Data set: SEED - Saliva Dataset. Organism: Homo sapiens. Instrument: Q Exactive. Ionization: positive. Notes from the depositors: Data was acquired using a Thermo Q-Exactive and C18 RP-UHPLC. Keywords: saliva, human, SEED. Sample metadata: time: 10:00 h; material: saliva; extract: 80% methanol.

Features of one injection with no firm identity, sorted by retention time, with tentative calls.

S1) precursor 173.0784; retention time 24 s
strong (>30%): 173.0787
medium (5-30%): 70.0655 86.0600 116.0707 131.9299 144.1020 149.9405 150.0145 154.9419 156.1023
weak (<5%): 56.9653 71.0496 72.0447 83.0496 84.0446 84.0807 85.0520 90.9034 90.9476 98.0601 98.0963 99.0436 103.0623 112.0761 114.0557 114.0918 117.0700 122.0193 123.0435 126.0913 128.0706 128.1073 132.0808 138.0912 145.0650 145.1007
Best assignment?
Low-mass fragments fit 128.0706 C6H10NO2+, 116.0707 C5H10NO2+, 98.0601 C5H8NO+, 70.0655 C4H8N+. Possible markers: 70.0655 (proline immonium).

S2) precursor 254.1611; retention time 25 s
strong (>30%): 195.1127 [C10H15N2O2+ (loss of CH5N3)] 254.1618 [precursor]
medium (5-30%): 121.0650 [C8H9O+ (loss of C3H11N5O)] 167.1172 [C9H15N2O+ (loss of C2H5N3O)] 194.1285 [C10H16N3O+ (loss of CH4N2O)] 208.0954 237.1365
weak (<5%): 196.1168
Annotation?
Tentatively Verpacamide A, NC(N)=NCCCC1NC(=O)C2CCCN2C1=O or a related isomer (C11H19N5O2, [M+H]+). Likely class: Carboxylic acids and derivatives.
Chance of each structure for C11H19N5O2 [M+H]+: Verpacamide A, NC(N)=NCCCC1NC(=O)C2CCCN2C1=O (0.59) | something else (0.41)

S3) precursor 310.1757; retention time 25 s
strong (>30%): 70.0655 [C4H8N+] 213.1233 [C10H17N2O3+ (loss of C5H7NO)] 310.1759 [precursor]
medium (5-30%): 60.0449 [C2H6NO+] 84.0447 [C4H6NO+] 98.0600 [C5H8NO+] 107.0495 [C7H7O+] 110.0717 [C5H8N3+] 116.0708 [C5H10NO2+ (loss of C10H14N2O2)] 126.0550 [C6H8NO2+ (loss of C9H16N2O2)] 136.0759 [C8H10NO+ (loss of C7H14N2O3)] 185.1041 195.1132 [C10H15N2O2+ (loss of C5H9NO2)] 214.1266 242.7650 292.1203 293.1113
weak (<5%): 81.0338 [C5H5O+] 89.0867 101.8641 148.0748 [C9H10NO+ (loss of C6H14N2O3)] 182.0813 [C9H12NO3+ (loss of C6H12N2O)]
What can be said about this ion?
Likely Pro-Pro-Pro, O=C(O)C1CCCN1C(=O)C1CCCN1C(=O)C1CCCN1 or a close isomer (C15H23N3O4, [M+H]+). Likely class: Polypeptides.
Chance of each structure for C15H23N3O4 [M+H]+: Pro-Pro-Pro, O=C(O)C1CCCN1C(=O)C1CCCN1C(=O)C1CCCN1 (0.76) | something else (0.24)

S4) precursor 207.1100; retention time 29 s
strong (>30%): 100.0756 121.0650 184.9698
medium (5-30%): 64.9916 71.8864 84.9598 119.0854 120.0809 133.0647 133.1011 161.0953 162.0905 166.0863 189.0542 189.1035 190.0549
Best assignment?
Low-mass fragments fit 100.0756 C5H10NO+.

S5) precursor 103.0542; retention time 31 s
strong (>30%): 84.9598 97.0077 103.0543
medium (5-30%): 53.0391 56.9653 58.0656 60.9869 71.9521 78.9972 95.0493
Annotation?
The ion is C8H7+. This scan alone may not settle the call. Much of the strong signal is not assigned to this ion.

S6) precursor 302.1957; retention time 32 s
strong (>30%): 202.1074 [C9H16NO4+ (loss of C6H12O)] 302.1962 [precursor]
medium (5-30%): 85.0652 [C5H9O+] 86.0966 [C5H12N+] 145.0494 [C6H9O4+ (loss of C9H19NO)] 162.0763 [C6H12NO4+ (loss of C9H16O)]
weak (<5%): 84.0810 [C5H10N+ tetrahydropyridinium (piperidine type)]
Which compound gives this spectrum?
Likely CC1(C)CC(O)CC(C)(C)N1CCOC(=O)CCC(=O)O (C15H27NO5, [M+H]+).
Chance of each structure for C15H27NO5 [M+H]+: CC1(C)CC(O)CC(C)(C)N1CCOC(=O)CCC(=O)O (0.73) | something else (0.27)

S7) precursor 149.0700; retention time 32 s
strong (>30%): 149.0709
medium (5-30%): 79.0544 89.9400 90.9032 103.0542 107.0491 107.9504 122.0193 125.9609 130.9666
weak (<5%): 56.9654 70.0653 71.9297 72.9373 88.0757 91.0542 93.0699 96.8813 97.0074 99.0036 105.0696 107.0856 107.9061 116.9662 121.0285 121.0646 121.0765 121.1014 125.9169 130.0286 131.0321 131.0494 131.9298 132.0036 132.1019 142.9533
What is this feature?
Low-mass fragments fit 121.0765 C7H9N2+, 121.0646 C8H9O+, 107.0491 C7H7O+, 105.0696 C8H9+, 103.0542 C8H7+, 93.0699 C7H9+, 91.0542 C7H7+, 88.0757 C4H10NO+, 79.0544 C6H7+. Possible markers: 91.0542 (benzyl or tropylium).

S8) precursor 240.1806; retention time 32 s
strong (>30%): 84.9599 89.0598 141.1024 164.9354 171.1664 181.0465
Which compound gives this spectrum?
The ion is C10H26NO5+. This scan alone may not settle the call. Much of the strong signal is not assigned to this ion.

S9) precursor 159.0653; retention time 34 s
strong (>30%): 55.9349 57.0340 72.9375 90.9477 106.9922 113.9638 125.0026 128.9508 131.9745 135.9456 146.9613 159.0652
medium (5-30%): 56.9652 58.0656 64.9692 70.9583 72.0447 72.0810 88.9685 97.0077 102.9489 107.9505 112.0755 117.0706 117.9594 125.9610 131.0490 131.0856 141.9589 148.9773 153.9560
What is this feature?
Best ion formula, uncertain: C7H11O4+. This scan alone may not settle the call. Much of the strong signal is not assigned to this ion.

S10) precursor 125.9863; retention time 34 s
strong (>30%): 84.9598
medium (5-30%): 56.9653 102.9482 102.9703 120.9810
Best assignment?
Probably not a sample metabolite as such: calcium adduct ion, CaC3H4NO2+.

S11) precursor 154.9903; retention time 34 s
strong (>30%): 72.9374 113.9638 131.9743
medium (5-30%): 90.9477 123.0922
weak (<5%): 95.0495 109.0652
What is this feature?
Likely inorganic or metal-containing ion.

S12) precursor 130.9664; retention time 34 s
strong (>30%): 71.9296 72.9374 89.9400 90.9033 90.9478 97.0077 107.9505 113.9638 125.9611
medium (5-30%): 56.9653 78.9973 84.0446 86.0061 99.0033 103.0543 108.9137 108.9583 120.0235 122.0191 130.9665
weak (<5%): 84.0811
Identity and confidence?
Likely inorganic or metal-containing ion.

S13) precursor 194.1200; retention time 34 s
strong (>30%): 135.0441 [C8H7O2+ (loss of C3H9N)] 194.1176 [precursor]
medium (5-30%): 58.0656 [C3H8N+ (loss of C8H8O2)] 89.0597 188.9247
weak (<5%): 138.0659 170.9145
Best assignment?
Ion C11H16NO2+, likely [M+H]+ of C11H15NO2; structure open.
Chance of each structure for C11H15NO2 [M+H]+: Butyl 4-aminobenzoate, CCCCOC(=O)c1ccc(N)cc1 (0.29) | pentyl pyridine-4-carboxylate, CCCCCOC(=O)c1ccncc1 (0.07) | something else (0.64)

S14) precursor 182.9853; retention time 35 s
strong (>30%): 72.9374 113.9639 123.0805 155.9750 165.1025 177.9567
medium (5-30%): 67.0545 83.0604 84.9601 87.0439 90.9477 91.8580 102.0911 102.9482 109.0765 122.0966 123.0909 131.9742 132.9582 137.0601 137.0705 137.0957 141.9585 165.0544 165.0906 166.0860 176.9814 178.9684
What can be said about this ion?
Likely inorganic or metal-containing ion. This scan alone may not settle the call.

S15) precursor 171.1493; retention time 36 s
strong (>30%): 72.0447 [C3H6NO+ (loss of C6H13N)] 89.0710 [C3H9N2O+ (loss of C6H10)] 130.9666 148.9772 171.1493 [precursor]
medium (5-30%): 83.0857 [C6H11+ (loss of C3H8N2O)] 89.9399 107.9505 125.9614
weak (<5%): 55.0547 [C4H7+ (loss of C5H12N2O)] 147.9695 148.0186
Best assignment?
[M+H]+ of C9H18N2O; best candidate, uncertain: 3-Cyclohexyl-1,1-dimethylurea, CN(C)C(=O)NC1CCCCC1.
Chance of each structure for C9H18N2O [M+H]+: 3-Cyclohexyl-1,1-dimethylurea, CN(C)C(=O)NC1CCCCC1 (0.59) | something else (0.41)
